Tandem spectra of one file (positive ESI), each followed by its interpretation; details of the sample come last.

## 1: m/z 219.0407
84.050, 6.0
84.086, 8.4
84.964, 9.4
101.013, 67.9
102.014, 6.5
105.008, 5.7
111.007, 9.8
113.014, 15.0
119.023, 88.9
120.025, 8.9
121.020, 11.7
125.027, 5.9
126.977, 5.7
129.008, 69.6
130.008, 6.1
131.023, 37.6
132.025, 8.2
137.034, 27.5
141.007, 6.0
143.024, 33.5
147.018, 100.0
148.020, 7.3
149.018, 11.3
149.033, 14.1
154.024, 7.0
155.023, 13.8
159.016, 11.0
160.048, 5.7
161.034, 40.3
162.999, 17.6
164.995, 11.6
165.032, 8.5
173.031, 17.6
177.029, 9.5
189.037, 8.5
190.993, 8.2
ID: Tentative formulas, best first: C6H13NaO5P+, score 0.10. Retention 0.3 min.

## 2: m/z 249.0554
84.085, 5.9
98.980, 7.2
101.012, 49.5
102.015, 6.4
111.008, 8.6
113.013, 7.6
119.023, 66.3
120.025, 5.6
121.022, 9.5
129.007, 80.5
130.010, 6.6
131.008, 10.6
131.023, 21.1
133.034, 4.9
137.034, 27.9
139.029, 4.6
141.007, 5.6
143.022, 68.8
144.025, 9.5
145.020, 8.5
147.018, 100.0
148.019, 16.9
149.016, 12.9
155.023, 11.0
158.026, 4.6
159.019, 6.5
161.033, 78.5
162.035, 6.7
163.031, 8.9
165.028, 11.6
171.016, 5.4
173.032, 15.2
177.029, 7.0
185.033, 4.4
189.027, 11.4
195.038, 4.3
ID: Tentative formulas, best first: C8H13N2O5S+, score 0.15. Retention 0.3 min.

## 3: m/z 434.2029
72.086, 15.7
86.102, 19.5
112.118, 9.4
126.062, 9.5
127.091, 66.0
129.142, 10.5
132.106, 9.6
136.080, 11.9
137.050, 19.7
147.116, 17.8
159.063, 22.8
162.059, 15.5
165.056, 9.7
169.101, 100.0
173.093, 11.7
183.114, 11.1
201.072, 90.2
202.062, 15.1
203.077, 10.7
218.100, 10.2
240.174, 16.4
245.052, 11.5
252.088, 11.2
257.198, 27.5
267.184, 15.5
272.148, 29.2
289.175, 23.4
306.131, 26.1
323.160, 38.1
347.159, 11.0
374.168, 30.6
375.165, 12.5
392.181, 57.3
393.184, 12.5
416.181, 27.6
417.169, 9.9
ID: Precursor loses C6H10O5 to 272.148. Retention 0.6 min.

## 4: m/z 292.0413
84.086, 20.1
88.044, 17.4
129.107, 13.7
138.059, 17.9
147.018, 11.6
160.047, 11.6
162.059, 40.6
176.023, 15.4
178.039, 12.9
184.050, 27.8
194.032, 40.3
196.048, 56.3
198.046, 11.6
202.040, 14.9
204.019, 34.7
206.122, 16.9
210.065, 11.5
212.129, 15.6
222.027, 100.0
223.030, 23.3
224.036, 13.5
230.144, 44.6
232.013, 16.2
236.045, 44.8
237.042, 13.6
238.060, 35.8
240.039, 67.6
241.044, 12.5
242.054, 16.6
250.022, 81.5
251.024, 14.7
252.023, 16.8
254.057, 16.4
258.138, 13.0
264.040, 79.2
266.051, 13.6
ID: Reads as metal adduct ion. Retention 0.7 min.

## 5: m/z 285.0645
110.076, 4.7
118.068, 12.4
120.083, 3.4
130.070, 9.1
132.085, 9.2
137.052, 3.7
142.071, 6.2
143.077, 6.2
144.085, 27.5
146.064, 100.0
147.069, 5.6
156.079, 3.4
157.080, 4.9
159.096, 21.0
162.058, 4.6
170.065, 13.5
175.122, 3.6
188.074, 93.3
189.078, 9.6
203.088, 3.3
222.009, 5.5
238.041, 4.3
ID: Tentative composition C11H14N2O5P+. Much of the strong signal is not assigned to this ion. Retention 1.4 min.

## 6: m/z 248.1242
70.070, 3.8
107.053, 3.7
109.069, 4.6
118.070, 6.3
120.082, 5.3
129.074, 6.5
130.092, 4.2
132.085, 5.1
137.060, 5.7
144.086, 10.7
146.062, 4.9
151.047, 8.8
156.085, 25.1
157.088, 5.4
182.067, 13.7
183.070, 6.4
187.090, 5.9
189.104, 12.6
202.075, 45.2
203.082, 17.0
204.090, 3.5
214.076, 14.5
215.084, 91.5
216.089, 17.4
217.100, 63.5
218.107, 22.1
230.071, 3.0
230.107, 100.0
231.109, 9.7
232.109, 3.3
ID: Reads as metal adduct ion. Retention 2.6 min.

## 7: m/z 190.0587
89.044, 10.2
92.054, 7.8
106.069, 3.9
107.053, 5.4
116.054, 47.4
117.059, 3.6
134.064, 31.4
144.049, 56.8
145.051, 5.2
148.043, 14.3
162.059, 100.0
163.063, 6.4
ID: Probably not a sample metabolite as such: aluminium adduct ion, AlC10H11O2+. Retention 2.7 min.

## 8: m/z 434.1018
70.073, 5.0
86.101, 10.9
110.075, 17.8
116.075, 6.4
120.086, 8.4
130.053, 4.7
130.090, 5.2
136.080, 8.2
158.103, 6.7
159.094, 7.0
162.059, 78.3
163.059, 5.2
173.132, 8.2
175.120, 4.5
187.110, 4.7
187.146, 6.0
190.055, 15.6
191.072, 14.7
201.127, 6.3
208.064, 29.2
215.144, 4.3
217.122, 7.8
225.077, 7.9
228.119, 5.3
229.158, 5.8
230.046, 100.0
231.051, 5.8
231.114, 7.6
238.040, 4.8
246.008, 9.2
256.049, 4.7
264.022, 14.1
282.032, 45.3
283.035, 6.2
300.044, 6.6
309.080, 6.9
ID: Tentative formulas, best first: C19H20N3O7S+, score 0.09. Retention 2.8 min.

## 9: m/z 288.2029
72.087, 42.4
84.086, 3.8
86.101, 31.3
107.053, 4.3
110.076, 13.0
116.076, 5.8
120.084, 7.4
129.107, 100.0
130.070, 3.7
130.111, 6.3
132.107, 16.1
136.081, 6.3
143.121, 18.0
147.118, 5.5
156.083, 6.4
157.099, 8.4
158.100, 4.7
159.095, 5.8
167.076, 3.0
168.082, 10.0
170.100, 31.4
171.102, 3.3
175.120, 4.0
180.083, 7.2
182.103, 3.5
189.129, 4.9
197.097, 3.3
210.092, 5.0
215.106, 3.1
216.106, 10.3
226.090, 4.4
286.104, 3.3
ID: Unassigned. Retention 3.0 min.

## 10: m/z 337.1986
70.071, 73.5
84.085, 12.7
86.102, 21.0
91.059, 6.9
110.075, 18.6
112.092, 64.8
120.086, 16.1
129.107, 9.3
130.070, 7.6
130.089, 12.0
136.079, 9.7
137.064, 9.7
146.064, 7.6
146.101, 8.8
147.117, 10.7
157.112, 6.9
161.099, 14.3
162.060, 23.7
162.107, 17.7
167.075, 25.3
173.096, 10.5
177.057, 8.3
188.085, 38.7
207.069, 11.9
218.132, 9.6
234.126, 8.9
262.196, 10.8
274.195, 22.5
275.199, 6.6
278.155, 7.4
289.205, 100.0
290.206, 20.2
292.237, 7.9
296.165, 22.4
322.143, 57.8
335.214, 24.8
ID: Probably not a sample metabolite as such: calcium adduct ion, CaC14H35NO3S+. Retention 3.1 min.

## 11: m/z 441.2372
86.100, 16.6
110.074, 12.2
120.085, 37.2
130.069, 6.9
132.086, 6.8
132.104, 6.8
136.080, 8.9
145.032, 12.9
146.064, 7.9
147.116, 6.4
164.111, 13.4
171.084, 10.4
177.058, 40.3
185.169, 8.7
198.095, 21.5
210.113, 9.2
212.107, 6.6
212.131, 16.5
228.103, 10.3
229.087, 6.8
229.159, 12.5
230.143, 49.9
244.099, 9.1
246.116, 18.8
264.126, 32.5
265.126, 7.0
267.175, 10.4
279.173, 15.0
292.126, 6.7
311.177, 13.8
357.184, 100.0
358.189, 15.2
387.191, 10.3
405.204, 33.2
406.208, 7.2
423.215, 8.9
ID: Unknown. Retention 3.2 min.

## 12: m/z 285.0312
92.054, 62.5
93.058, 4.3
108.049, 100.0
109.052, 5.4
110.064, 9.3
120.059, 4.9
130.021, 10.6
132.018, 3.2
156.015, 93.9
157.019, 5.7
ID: Tentative formulas, best first: C7H14N2O6PS+, score 0.13. Retention 3.5 min.

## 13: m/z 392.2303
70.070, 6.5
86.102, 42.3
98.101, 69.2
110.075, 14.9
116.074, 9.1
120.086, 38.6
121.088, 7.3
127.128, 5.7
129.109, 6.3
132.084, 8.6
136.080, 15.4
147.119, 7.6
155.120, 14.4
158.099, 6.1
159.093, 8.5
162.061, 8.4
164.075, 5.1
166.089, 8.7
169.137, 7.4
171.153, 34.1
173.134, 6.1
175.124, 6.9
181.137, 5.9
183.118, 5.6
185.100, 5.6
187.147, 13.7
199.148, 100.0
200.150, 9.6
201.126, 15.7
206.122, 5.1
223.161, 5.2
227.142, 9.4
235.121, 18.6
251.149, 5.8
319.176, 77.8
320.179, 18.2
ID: Unassigned. Retention 3.5 min.

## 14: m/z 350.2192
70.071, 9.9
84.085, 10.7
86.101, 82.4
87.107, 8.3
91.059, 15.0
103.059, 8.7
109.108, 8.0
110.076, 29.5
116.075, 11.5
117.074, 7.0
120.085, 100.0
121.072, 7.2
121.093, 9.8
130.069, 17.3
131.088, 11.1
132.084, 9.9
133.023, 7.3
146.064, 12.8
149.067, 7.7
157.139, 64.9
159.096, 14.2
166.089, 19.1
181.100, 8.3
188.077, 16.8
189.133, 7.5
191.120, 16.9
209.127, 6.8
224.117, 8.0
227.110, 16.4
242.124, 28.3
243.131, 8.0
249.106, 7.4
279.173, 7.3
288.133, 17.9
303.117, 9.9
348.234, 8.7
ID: Tentative composition C20H32NO2S+. A better scan would help confirm this. Much of the strong signal is not assigned to this ion. Retention 3.7 min.

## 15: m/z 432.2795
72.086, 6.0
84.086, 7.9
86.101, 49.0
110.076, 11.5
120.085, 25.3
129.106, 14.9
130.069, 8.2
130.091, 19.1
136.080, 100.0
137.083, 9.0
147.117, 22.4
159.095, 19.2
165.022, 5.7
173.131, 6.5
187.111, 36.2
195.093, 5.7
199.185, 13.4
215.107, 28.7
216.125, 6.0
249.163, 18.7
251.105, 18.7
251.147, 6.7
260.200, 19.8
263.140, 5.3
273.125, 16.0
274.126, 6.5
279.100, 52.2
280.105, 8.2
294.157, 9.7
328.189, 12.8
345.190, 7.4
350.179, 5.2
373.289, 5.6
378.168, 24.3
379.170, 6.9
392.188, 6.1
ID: Tentative composition C25H38NO5+. This spectrum alone may not be enough to confirm it. Much of the strong signal is not assigned to this ion. Retention 3.8 min.

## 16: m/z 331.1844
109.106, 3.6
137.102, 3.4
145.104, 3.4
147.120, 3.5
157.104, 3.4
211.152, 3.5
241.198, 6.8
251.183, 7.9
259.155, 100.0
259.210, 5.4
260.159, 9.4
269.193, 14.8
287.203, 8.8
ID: Tentative formulas, best first: C19H27N2OS+, score 0.21. Retention 3.8 min.

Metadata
Organism: Mus musculus
Instrument: impact
Sample: health: healthy; method: LC-MS C18 positive ESI, maXis Impact; treatment: uninfected control; infection phase: post; material: feces; time: day 17 post-infection; extract: 50% methanol; latitude and longitude as deposited: 32.84 N, 117.26 W
